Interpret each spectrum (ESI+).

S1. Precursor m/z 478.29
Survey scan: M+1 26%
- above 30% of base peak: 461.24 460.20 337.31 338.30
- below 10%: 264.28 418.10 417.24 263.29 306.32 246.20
Ion formula probably C23H45NO7P+. The call may need more than this one scan. RT 79.8 min. Energy setting: 35.

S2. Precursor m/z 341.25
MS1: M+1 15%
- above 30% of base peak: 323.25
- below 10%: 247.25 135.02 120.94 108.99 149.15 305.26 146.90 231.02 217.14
Ion formula probably C23H33O2+. The call may need more than this one scan. RT 80.1 min. Energy setting: 35.

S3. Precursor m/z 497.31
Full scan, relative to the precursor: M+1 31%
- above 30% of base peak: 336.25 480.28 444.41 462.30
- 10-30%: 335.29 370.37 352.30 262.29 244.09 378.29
Ion formula probably C27H45O8+. The call may need more than this one scan. RT 81.0 min. Energy setting: 35.

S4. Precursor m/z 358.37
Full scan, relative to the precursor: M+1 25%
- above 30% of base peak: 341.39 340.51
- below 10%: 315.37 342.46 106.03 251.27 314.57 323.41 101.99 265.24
Ion formula probably C22H48NO2+. The call may need more than this one scan. RT 79.7 min. Energy setting: 35.

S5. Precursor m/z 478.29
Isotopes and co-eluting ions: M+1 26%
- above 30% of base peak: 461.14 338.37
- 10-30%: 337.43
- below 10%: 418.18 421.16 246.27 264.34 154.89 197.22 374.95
Ion formula probably C23H45NO7P+. The call may need more than this one scan. RT 79.7 min. Energy setting: 35.

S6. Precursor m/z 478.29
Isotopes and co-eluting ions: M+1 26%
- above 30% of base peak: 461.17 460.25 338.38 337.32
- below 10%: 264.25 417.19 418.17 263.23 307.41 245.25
Ion formula probably C23H45NO7P+. The call may need more than this one scan. RT 80.2 min. Energy setting: 35.

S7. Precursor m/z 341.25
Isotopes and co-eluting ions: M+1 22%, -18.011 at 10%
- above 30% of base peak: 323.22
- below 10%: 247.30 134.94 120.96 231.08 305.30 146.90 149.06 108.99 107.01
Ion formula probably C23H33O2+. The call may need more than this one scan. RT 80.5 min. Energy setting: 35.

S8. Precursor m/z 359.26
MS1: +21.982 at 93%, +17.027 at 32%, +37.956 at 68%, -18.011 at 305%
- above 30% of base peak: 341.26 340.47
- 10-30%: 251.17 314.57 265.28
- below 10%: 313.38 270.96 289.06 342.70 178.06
Ion formula probably C23H35O3+. The call may need more than this one scan. RT 80.2 min. Energy setting: 35.

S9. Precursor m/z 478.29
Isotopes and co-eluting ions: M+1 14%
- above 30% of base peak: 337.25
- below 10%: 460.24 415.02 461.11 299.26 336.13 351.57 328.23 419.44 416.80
Ion formula probably C23H45NO7P+. The call may need more than this one scan. (p = 0.59). RT 79.5 min. Energy setting: 35.

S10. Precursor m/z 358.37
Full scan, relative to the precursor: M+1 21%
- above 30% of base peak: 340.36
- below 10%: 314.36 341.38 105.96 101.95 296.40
Ion formula probably C22H48NO2+. The call may need more than this one scan. RT 79.6 min. Energy setting: 35.

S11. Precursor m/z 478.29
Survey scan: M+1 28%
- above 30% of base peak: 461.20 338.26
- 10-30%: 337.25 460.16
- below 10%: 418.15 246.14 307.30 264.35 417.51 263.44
Ion formula probably C23H45NO7P+. The call may need more than this one scan. RT 79.7 min. Energy setting: 35.

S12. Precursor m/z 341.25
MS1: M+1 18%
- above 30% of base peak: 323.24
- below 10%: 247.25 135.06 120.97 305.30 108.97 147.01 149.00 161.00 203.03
Ion formula probably C23H33O2+. The call may need more than this one scan. (p = 0.80). RT 80.7 min. Energy setting: 35.

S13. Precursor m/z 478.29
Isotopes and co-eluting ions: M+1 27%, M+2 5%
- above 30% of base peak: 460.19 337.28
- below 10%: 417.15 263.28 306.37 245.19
Ion formula probably C23H45NO7P+. The call may need more than this one scan. RT 79.9 min. Energy setting: 35.

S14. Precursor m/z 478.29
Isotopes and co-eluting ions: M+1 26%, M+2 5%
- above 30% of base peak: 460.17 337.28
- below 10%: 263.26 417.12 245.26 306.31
Ion formula probably C23H45NO7P+. The call may need more than this one scan. RT 80.1 min. Energy setting: 35.

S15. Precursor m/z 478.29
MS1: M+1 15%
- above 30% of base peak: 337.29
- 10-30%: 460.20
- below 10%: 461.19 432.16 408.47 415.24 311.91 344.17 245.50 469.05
Ion formula probably C23H45NO7P+. The call may need more than this one scan. (p = 0.77). RT 79.4 min. Energy setting: 35.

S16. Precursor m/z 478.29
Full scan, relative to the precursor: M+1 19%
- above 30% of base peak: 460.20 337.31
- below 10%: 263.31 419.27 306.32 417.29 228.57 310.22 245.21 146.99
Ion formula probably C23H45NO7P+. The call may need more than this one scan. RT 80.5 min. Energy setting: 35.

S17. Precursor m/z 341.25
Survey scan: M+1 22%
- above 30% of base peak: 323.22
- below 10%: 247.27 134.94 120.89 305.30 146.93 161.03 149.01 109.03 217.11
Ion formula probably C23H33O2+. The call may need more than this one scan. RT 79.2 min. Energy setting: 35.

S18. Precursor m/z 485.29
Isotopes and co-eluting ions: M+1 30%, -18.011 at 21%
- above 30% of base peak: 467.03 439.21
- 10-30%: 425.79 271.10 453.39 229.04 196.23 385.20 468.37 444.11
Ion formula probably C22H46O9P+. The call may need more than this one scan. RT 80.4 min. Energy setting: 35.

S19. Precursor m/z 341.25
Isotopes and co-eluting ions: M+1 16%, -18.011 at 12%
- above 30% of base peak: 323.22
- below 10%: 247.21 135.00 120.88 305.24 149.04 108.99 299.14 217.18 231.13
Ion formula probably C23H33O2+. The call may need more than this one scan. RT 80.0 min. Energy setting: 35.

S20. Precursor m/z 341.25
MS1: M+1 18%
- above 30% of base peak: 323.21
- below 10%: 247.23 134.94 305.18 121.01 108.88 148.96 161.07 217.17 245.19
Ion formula probably C23H33O2+. The call may need more than this one scan. RT 81.1 min. Energy setting: 35.

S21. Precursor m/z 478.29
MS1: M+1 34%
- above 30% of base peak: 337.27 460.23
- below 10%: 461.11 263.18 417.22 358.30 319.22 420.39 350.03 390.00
Ion formula probably C23H45NO7P+. The call may need more than this one scan. (p = 0.77). RT 80.6 min. Energy setting: 35.

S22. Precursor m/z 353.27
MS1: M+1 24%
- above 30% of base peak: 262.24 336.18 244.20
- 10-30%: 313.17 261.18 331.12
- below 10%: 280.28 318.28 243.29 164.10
Ion formula probably C21H37O4+. The call may need more than this one scan. RT 81.0 min. Energy setting: 35.

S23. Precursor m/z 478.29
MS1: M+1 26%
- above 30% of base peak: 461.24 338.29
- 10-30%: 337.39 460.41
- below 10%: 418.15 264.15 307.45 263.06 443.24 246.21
Ion formula probably C23H45NO7P+. The call may need more than this one scan. RT 80.3 min. Energy setting: 35.

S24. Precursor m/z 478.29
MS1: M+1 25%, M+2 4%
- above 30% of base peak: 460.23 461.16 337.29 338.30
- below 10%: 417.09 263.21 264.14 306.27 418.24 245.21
Ion formula probably C23H45NO7P+. The call may need more than this one scan. RT 80.2 min. Energy setting: 35.

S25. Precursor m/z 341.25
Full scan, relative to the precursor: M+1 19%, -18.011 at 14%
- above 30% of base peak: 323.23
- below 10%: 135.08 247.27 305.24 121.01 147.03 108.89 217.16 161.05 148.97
Ion formula probably C23H33O2+. The call may need more than this one scan. RT 80.1 min. Energy setting: 35.

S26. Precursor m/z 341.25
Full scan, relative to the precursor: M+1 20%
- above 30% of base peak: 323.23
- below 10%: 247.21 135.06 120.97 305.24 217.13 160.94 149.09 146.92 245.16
Ion formula probably C23H33O2+. The call may need more than this one scan. RT 79.5 min. Energy setting: 35.

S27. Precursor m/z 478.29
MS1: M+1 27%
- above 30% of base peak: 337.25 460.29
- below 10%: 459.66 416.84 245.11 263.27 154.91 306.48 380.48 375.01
Ion formula probably C23H45NO7P+. The call may need more than this one scan. (p = 0.77). RT 80.4 min. Energy setting: 35.

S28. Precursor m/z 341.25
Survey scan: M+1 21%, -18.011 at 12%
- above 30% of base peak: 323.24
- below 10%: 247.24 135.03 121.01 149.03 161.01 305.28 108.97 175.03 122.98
Ion formula probably C23H33O2+. The call may need more than this one scan. RT 79.7 min. Energy setting: 35.

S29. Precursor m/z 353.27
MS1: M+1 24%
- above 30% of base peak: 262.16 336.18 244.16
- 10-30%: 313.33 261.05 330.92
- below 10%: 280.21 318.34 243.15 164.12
Ion formula probably C21H37O4+. The call may need more than this one scan. RT 80.9 min. Energy setting: 35.

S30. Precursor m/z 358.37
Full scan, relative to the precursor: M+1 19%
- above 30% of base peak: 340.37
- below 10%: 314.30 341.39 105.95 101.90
Ion formula probably C22H48NO2+. The call may need more than this one scan. RT 79.7 min. Energy setting: 35.

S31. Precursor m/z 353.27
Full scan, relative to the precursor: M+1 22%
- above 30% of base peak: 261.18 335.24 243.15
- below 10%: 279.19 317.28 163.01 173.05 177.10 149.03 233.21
Ion formula probably C21H37O4+. The call may need more than this one scan. RT 80.8 min. Energy setting: 35.

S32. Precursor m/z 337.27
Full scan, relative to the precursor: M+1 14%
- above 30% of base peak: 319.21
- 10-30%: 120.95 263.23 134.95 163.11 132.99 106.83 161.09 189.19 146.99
Ion formula probably C21H37O3+. The call may need more than this one scan. RT 79.9 min. Energy setting: 35.

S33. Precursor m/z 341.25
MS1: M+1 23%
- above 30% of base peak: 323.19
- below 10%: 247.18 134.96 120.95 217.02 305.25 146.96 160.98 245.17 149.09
Ion formula probably C23H33O2+. The call may need more than this one scan. RT 81.1 min. Energy setting: 35.

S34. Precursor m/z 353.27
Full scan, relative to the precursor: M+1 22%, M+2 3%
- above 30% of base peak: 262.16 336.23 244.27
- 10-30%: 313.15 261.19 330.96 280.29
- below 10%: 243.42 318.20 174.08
Ion formula probably C21H37O4+. The call may need more than this one scan. RT 81.0 min. Energy setting: 35.

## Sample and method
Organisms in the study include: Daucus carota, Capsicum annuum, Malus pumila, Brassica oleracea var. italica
Acquired on: LTQ-FT (Thermo Fisher Scientific)
Sample: isolate: KDRI2022_SE62_KP008; organism: Capsicum annuum; tissue: fruit
Data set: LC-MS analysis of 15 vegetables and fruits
